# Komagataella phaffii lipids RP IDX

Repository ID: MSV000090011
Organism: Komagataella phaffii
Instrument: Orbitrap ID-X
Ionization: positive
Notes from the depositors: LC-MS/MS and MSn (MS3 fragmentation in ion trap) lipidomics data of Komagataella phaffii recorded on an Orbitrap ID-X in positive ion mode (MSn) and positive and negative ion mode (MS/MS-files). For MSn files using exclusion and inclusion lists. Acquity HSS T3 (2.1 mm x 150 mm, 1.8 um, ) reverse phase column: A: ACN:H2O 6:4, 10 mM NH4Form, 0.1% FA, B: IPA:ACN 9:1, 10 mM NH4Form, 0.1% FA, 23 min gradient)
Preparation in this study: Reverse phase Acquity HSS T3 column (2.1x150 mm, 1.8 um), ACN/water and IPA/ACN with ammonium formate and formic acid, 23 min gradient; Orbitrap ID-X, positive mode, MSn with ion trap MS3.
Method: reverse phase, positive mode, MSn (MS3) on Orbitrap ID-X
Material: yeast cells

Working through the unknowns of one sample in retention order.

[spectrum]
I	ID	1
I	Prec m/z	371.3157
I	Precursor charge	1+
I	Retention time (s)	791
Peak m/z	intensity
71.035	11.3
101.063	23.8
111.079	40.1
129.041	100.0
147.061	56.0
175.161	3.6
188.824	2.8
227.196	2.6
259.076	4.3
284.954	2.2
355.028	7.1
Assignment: The ion is C22H43O4+. A better scan would help confirm this. Some main peaks are unassigned, so the spectrum may be mixed.

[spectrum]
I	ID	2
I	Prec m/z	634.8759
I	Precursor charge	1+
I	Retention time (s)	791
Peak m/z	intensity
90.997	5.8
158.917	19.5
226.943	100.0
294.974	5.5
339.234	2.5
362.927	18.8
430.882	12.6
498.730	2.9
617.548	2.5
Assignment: Reads as inorganic or metal-containing ion. Estimated probability 0.65.

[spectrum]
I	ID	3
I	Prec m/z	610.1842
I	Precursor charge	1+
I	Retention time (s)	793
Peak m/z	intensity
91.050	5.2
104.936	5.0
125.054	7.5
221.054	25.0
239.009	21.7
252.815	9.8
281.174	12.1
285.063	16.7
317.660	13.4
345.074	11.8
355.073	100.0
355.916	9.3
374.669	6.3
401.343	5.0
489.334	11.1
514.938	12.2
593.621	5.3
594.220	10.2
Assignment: Reads as siloxane background ion. A better scan would help confirm this. Estimated probability 0.93.

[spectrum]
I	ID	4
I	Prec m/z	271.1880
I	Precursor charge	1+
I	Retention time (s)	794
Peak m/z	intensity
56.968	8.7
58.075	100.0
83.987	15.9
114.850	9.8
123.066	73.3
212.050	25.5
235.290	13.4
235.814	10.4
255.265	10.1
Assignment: The ion is C13H28NaO4+. This ion alone may not settle the call. Some main peaks are unassigned, so the spectrum may be mixed.

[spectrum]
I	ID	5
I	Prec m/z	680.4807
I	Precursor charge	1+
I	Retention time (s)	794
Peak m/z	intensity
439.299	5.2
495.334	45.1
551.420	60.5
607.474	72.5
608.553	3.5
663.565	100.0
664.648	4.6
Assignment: Tentative composition C42H67NO4P+. This ion alone may not settle the call.

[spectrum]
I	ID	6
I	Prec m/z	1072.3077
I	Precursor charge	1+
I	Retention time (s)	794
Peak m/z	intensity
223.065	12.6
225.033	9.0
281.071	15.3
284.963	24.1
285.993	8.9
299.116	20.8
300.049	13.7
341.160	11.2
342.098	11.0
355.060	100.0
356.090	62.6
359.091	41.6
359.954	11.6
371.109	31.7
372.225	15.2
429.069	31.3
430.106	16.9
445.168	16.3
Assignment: Reads as siloxane background ion. A better scan would help confirm this. Estimated probability 0.93.

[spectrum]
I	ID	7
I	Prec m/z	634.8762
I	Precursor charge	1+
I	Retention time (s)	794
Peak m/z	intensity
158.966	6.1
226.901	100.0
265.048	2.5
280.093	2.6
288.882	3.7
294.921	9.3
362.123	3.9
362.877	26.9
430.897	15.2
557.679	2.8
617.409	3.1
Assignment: Reads as inorganic or metal-containing ion. Estimated probability 0.65.

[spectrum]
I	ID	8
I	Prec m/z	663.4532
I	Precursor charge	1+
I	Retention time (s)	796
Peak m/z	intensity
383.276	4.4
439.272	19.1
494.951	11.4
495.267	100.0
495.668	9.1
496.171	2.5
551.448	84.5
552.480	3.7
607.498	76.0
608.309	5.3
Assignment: The ion is C42H64O4P+. A better scan would help confirm this.
